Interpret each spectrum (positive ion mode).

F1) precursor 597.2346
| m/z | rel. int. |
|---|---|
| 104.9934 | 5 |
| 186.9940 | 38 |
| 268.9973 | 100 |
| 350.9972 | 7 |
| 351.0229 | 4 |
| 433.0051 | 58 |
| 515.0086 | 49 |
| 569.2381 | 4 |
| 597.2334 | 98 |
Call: Best ion formula, uncertain: C33H33N4O7+. Another ion of the same compound would help confirm this. It comes off at 0.3 min.

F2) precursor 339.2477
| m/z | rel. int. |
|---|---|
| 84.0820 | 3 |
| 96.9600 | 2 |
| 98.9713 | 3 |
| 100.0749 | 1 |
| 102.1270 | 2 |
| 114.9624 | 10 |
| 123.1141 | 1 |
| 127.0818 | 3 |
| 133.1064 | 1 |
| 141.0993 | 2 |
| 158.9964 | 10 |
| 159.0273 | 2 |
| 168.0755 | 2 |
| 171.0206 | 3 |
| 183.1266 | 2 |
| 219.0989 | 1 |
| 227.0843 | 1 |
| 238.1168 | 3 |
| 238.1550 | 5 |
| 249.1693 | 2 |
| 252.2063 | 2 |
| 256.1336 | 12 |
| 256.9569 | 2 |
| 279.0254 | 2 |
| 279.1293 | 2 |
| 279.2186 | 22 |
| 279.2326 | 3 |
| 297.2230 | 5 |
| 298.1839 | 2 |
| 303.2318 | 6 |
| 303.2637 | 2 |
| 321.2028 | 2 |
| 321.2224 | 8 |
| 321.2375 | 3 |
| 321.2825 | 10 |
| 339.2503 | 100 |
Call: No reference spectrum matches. No confident formula. Losses from the precursor: H2O to 321.2375. Fragments with one fitting formula: 102.1270 C6H16N+, 84.0820 C5H10N+. It comes off at 2.2 min.

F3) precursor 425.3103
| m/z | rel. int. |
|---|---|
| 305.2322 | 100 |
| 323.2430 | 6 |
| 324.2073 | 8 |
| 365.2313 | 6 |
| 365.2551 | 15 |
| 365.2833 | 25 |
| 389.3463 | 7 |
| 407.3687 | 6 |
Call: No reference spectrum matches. Ranked ion formulas (unconfirmed): C21H45O8+, score 0.16. It comes off at 2.5 min.

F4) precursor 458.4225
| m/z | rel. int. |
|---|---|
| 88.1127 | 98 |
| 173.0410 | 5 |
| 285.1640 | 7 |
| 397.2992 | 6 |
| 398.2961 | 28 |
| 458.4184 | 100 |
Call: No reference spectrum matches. Ranked ion formulas (unconfirmed): C27H56NO4+, score 0.26. Fragments with one fitting formula: 88.1127 C5H14N+. It comes off at 4.2 min.

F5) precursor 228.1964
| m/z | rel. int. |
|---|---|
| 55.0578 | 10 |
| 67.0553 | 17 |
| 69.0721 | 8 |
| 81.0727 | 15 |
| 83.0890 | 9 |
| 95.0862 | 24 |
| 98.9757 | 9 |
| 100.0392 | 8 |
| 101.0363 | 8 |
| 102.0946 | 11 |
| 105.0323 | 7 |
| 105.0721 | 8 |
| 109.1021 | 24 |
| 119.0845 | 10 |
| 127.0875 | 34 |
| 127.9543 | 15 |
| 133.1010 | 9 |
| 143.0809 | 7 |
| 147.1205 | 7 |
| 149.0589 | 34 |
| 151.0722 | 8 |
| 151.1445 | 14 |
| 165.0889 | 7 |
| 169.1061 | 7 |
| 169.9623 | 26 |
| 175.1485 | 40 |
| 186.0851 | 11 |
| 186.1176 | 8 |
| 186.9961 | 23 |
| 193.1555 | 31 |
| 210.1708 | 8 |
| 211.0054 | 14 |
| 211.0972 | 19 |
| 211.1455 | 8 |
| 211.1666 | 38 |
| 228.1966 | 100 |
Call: Best ion formula, uncertain: C13H26NO2+. It comes off at 2.9 min.

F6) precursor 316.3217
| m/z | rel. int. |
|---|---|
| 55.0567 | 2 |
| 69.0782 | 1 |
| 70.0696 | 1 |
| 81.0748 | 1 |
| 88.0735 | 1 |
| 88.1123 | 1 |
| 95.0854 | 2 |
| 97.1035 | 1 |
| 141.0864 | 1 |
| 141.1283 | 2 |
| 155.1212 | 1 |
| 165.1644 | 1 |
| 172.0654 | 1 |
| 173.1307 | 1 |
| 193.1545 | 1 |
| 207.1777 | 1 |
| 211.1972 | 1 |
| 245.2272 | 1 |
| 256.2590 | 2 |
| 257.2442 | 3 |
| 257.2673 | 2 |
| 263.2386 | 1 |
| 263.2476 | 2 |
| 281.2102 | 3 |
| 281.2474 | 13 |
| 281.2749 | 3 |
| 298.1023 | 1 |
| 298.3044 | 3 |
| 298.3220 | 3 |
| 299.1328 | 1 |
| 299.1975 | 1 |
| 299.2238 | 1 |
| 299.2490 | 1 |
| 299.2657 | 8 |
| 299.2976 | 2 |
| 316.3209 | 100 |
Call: Best ion formula, uncertain: C19H42NO2+. It comes off at 2.3 min.

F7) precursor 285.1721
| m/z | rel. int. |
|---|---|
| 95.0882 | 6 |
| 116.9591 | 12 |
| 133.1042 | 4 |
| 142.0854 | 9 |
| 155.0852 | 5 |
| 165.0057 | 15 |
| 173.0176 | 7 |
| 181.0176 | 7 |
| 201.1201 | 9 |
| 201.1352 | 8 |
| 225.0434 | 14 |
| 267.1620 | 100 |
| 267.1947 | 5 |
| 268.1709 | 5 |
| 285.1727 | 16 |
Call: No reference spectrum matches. Ranked ion formulas (unconfirmed): C14H26N2O2P+, score 0.60; C16H21N4O+, score 0.14. If right, neutral C14H25N2O2P, [M+H]+. Losses from the precursor: H2O to 267.1620. It comes off at 1.5 min.

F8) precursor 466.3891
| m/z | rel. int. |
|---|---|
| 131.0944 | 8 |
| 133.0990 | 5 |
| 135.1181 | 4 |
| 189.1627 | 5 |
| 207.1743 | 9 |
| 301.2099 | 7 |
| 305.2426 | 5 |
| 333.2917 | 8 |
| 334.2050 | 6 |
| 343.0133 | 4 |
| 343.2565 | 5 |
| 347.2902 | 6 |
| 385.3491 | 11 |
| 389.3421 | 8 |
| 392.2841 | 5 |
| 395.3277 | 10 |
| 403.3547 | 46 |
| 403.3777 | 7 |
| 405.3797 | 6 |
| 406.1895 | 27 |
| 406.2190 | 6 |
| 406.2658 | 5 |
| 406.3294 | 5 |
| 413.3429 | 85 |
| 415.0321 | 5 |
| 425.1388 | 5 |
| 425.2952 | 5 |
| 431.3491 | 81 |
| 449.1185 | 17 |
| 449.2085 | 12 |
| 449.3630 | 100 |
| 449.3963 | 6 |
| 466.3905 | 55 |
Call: A weak lead: FA 28:4;O2, C28H48O4, [M+NH4]+. It comes off at 2.3 min.
Peak assignments: m/z 466.3905 C28H52NO4+ precursor; m/z 449.3630 C28H49O4+; m/z 431.3491 C28H47O3+; m/z 413.3429 C28H45O2+; m/z 406.3294 C25H44NO3+; m/z 403.3547 C27H47O2+; m/z 389.3421 C26H45O2+; m/z 385.3491 C27H45O+; m/z 207.1743 C14H23O+; m/z 189.1627 C14H21+

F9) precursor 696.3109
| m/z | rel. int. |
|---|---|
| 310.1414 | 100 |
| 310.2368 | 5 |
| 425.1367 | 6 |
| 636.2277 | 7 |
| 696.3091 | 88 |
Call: Tentatively Predorine, CN(C)c1ccc2c(SCC(=O)OCC(=O)C3(O)CCC4C5CCC6=CC(=O)C=CC6(C)C5C(=O)CC43C)c3ccc(N(C)C)cc3nc2c1 (C40H45N3O6S, [M+H]+). It comes off at 0.6 min.
Possible structures for C40H45N3O6S [M+H]+ (probability): Predorine, CN(C)c1ccc2c(SCC(=O)OCC(=O)C3(O)CCC4C5CCC6=CC(=O)C=CC6(C)C5C(=O)CC43C)c3ccc(N(C)C)cc3nc2c1 (63%); none of these (37%)
Peak assignments: m/z 696.3091 C40H46N3O6S+ precursor; m/z 425.1367 C27H21O5+; m/z 310.2368 C18H32NO3+

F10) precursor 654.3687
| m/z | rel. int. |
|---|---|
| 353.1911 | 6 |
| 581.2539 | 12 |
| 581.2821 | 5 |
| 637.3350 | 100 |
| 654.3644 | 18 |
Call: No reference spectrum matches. Ranked ion formulas (unconfirmed): C30H56NO14+, score 0.11. It comes off at 3.5 min.

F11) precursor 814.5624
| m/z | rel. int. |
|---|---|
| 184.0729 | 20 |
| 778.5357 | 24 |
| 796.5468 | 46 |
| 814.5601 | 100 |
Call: Best ion formula, uncertain: C44H81NO10P+. It comes off at 3.8 min.
Peak assignments: m/z 814.5601 C44H81NO10P+ precursor; m/z 796.5468 C44H79NO9P+; m/z 778.5357 C44H77NO8P+; m/z 184.0729 C5H15NO4P+

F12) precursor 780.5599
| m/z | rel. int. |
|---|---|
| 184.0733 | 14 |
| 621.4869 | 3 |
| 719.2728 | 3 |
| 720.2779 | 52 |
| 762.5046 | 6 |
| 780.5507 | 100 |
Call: Best ion formula, uncertain: C44H79NO8P+. It comes off at 4.7 min.

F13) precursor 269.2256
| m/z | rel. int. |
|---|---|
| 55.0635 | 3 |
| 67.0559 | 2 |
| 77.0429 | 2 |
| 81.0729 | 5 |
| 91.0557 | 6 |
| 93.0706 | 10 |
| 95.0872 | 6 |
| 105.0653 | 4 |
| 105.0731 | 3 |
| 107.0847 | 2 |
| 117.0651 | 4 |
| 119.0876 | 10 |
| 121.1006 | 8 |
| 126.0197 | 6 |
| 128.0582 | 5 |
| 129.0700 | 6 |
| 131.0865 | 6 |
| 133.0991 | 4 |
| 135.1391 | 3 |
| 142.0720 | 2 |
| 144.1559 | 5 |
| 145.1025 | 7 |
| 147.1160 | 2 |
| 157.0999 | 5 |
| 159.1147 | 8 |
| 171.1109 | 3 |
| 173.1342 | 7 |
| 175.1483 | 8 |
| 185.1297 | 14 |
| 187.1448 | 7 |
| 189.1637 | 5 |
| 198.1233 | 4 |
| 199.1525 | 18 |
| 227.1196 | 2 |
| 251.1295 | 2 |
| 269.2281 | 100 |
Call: The ion is C20H29+. It comes off at 2.4 min.

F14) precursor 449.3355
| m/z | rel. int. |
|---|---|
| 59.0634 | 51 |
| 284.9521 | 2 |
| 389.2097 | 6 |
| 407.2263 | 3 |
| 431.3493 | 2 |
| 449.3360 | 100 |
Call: Best ion formula, uncertain: C26H45N2O4+. Another ion of the same compound would help confirm this. It comes off at 3.4 min.

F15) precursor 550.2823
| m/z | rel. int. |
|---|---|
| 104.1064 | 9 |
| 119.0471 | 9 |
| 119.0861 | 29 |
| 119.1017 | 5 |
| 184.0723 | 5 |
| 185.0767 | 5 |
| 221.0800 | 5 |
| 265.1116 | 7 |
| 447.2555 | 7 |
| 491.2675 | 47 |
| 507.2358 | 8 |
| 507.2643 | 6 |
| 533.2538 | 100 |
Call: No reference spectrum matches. No confident formula. Losses from the precursor: NH3 to 533.2538. Fragments with one fitting formula: 119.0861 C9H11+, 104.1064 C5H14NO+. It comes off at 1.3 min.

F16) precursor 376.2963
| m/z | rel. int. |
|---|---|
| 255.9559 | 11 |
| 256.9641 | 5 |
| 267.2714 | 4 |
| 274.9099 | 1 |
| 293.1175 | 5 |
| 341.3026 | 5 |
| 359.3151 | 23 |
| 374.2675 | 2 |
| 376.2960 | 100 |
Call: Best ion formula, uncertain: C22H43KNO+. Another ion of the same compound would help confirm this. It comes off at 4.5 min.

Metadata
Organism or sample type: Homo sapiens
This injection: material: plasma
Study: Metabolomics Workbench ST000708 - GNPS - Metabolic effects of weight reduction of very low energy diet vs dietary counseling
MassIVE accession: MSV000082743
